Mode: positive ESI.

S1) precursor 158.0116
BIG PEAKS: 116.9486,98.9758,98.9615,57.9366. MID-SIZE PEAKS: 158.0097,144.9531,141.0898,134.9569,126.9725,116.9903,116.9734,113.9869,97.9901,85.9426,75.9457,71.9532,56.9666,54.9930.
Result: Reads as inorganic or metal-containing ion. Confidence 0.80. Retention time: 3.7 min.

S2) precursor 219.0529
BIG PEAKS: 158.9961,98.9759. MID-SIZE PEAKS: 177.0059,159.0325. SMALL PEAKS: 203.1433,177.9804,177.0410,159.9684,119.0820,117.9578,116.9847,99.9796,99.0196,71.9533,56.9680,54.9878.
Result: Reads as metal adduct ion. Confidence 0.60. Retention time: 3.7 min.

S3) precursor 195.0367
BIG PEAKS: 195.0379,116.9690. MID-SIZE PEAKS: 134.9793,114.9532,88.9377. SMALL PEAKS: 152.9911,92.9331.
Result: Reads as inorganic or metal-containing ion. Confidence 0.80. Retention time: 3.7 min.

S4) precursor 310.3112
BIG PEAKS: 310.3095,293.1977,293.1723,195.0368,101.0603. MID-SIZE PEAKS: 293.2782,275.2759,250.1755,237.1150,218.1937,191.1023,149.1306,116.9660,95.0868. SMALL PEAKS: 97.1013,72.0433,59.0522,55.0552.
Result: Ion formula probably C20H40NO+. This scan alone may not settle the call. Much of the strong signal is not assigned to this ion. Retention time: 3.7 min.

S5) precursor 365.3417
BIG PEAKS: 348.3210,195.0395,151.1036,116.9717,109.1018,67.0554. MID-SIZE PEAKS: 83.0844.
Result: Fragments with one fitting formula: 109.1018 C8H13+, 83.0844 C6H11+, 67.0554 C5H7+. Formula: undetermined. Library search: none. Retention time: 3.7 min.

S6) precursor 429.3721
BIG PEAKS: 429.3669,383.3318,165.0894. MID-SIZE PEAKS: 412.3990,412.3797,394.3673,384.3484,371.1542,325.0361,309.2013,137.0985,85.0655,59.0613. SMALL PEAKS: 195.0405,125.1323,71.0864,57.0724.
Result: Neutral losses: C2H6O to 383.3318. Fragments with one fitting formula: 85.0655 C5H9O+, 59.0613 C2H7N2+. Formula: undetermined. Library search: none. Retention time: 3.7 min.

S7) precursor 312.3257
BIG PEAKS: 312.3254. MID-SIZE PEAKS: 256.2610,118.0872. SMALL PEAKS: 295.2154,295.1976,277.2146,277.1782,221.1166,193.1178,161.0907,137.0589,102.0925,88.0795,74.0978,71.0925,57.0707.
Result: Fragments with one fitting formula: 102.0925 C5H12NO+. Formula: undetermined. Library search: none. Retention time: 3.8 min.

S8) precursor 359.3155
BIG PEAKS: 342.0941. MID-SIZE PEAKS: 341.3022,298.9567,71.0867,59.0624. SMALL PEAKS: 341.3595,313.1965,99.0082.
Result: Composition C21H43O4+; not identified further. This scan alone may not settle the call. Retention time: 3.8 min.

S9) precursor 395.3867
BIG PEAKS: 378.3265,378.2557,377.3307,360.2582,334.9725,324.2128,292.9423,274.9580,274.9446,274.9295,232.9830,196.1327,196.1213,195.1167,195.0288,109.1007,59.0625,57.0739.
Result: Formula: undetermined. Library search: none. Retention time: 3.8 min.

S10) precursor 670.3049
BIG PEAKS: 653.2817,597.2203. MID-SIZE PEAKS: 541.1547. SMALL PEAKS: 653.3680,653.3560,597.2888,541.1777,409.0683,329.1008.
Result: Neutral losses: NH3 to 653.2817. Ranked ion formulas (unconfirmed): C32H48NO14+, score 0.52. The first would be C32H44O14 as [M+NH4]+. Assuming C32H48NO14+: fragments: 653.2817 C32H45O14+, 597.2203 C28H37O14+, 541.1547 C24H29O14+. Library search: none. Retention time: 3.8 min.

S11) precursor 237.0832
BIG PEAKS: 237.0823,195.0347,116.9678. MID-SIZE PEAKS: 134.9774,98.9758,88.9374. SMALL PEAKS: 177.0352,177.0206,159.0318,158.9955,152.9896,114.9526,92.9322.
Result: Likely calcium adduct ion: CaC8H21O3S+. Confidence 0.93. Retention time: 3.8 min.

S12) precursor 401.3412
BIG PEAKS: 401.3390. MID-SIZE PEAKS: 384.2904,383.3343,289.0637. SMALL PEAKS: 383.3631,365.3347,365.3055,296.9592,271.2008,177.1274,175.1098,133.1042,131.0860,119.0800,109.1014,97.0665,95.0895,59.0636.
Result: Composition C27H45O2+; not identified further. Retention time: 3.9 min.

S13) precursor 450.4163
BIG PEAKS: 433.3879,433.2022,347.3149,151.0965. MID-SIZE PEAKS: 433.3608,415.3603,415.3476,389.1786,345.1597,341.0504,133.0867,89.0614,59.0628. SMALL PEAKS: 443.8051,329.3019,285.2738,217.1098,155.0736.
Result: C25H56NO5+; most likely C25H52O5 as [M+NH4]+. No structure assigned. Confidence 0.79. Retention time: 3.9 min.
Annotated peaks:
- 433.3879 C25H53O5+ (NH3 lost)
- 347.3149 C20H43O4+
- 151.0965 C6H15O4+

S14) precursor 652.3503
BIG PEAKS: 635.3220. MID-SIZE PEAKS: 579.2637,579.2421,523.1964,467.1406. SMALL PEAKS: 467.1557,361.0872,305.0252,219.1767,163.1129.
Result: Ion formula probably C34H56NO7P2+. Confidence 0.57. Retention time: 3.9 min.
Annotated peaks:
- 635.3220 C34H53O7P2+ (NH3 lost)
- 579.2637 C30H45O7P2+ (C4H11N lost)
- 523.1964 C26H37O7P2+
- 467.1406 C22H29O7P2+

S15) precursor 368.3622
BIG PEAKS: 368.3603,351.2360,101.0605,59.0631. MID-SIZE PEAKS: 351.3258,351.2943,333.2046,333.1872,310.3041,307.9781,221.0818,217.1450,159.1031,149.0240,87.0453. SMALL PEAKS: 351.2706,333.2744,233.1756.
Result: Fragments with one fitting formula: 101.0605 C5H9O2+, 87.0453 C4H7O2+. Formula: undetermined. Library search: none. Retention time: 4.0 min.

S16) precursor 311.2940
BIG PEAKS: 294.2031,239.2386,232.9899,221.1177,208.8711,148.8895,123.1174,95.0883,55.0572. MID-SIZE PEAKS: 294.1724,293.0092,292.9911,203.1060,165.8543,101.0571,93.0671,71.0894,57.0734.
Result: Ion formula probably C20H39O2+. Retention time: 4.0 min.

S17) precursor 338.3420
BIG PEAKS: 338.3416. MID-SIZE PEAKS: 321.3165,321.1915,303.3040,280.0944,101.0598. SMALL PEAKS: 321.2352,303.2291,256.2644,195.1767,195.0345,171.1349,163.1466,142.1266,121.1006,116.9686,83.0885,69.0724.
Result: Ion formula probably C22H44NO+. Retention time: 4.0 min.

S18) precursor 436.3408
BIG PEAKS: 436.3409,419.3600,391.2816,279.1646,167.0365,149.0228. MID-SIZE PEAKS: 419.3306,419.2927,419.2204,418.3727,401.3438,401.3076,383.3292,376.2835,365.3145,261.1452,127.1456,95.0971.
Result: C26H46NO4+; most likely C26H42O4 as [M+NH4]+. No structure assigned. This scan alone may not settle the call. Confidence 0.87. Retention time: 4.1 min.
Annotated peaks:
- 436.3409 precursor
- 401.3076 C26H41O3+ (H2O + NH3 lost)
- 391.2816 C24H39O4+ (C2H7N lost)
- 376.2835 C23H38NO3+ (C3H8O lost)
- 149.0228 C8H5O3+
Possible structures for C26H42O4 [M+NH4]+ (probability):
- Diisononyl phthalate, CC(C)CCCCCCOC(=O)c1ccccc1C(=O)OCCCCCCC(C)C (0.30)
- Dinonyl phthalate, CCCCCCCCCOC(=O)c1ccccc1C(=O)OCCCCCCCCC (0.14)
- Octyl decyl phthalate, CCCCCCCCCCOC(=O)c1ccccc1C(=O)OCCCCCCCC (0.10)
- bis(3,5,5-trimethylhexyl) benzene-1,4-dicarboxylate, CC(CCOC(=O)c1ccc(C(=O)OCCC(C)CC(C)(C)C)cc1)CC(C)(C)C (0.04)
- bis(3,5,5-trimethylhexyl) benzene-1,3-dicarboxylate, CC(CCOC(=O)c1cccc(C(=O)OCCC(C)CC(C)(C)C)c1)CC(C)(C)C (0.03)
- none of these (0.39)

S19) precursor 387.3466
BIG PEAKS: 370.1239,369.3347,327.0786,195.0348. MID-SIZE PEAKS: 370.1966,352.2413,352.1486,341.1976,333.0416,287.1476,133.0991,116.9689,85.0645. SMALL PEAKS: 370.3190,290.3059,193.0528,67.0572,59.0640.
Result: Ranked ion formulas (unconfirmed): C23H47O4+, score 0.56. The first would be C23H46O4 as [M+H]+. Assuming C23H47O4+: fragments: 369.3347 C23H45O3+, 85.0645 C5H9O+. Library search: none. Retention time: 4.1 min.

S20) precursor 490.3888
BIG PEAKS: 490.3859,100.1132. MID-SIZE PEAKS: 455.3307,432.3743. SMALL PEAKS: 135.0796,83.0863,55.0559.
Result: C30H52NO4+; most likely C30H51NO4 as [M+H]+. No structure assigned. Confidence 0.73. Retention time: 4.2 min.
Annotated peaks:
- 490.3859 precursor
- 100.1132 C6H14N+

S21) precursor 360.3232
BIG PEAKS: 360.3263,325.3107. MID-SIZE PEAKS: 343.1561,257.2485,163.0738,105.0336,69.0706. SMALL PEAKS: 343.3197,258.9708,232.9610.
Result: Composition C22H43NNaO+; not identified further. Another ion of the same compound would help confirm this. Retention time: 4.3 min.

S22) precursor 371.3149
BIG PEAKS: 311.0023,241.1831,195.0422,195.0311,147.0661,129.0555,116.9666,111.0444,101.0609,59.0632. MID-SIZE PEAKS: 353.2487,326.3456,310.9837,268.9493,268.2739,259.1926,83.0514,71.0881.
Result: [M+H]+ of C22H42O4, probably Di(2-ethylhexyl) adipate, CCCCC(CC)COC(=O)CCCCC(=O)OCC(CC)CCCC. Retention time: 4.3 min.

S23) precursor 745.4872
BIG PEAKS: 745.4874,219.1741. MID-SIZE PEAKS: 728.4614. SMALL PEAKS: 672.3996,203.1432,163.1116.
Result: Tentatively CC(C)(C)c1cc(Cn2c(=O)n(Cc3cc(C(C)(C)C)c(O)c(C(C)(C)C)c3)c(=O)n(Cc3cc(C(C)(C)C)c(O)c(C(C)(C)C)c3)c2=O)ccc1O (C44H61N3O6, [M+NH4]+). Class: Benzene and substituted derivatives. Confidence 0.67. Retention time: 4.3 min.
Annotated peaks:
- 745.4874 precursor
- 728.4614 C44H62N3O6+ (NH3 lost)
- 219.1741 C15H23O+
- 163.1116 C11H15O+
Possible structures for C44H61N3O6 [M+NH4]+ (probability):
- CC(C)(C)c1cc(Cn2c(=O)n(Cc3cc(C(C)(C)C)c(O)c(C(C)(C)C)c3)c(=O)n(Cc3cc(C(C)(C)C)c(O)c(C(C)(C)C)c3)c2=O)ccc1O (0.67)
- none of these (0.33)

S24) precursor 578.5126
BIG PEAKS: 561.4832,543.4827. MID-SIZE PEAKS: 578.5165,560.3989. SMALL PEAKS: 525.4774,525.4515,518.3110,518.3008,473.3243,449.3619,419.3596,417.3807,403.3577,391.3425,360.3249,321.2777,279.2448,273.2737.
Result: Ion formula probably C36H68NO4+. Confidence 0.64. Retention time: 4.6 min.
Annotated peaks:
- 578.5165 precursor
- 561.4832 C36H65O4+ (NH3 lost)

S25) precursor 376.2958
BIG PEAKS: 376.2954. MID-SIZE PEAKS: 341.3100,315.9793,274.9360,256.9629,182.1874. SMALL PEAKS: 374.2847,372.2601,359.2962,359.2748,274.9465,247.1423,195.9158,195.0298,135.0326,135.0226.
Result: Ion formula probably C22H43KNO+. Another ion of the same compound would help confirm this. Retention time: 4.6 min.

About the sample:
Sample origin: Homo sapiens
Study design: Serum from breast cancer patients was profiled by untargeted metabolomics and lipidomics before and after 3 months of aromatase inhibitor therapy. Half of the patients stopped treatment within 6 months because of arthralgia; the other half stayed on therapy for at least 24 months without significant arthralgia. The aim is to find the effects of therapy and profile changes linked to symptoms.
Material: serum
Method: positive mode
Treatment: before aromatase inhibitor therapy
Clinical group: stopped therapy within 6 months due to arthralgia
Time: baseline
Study: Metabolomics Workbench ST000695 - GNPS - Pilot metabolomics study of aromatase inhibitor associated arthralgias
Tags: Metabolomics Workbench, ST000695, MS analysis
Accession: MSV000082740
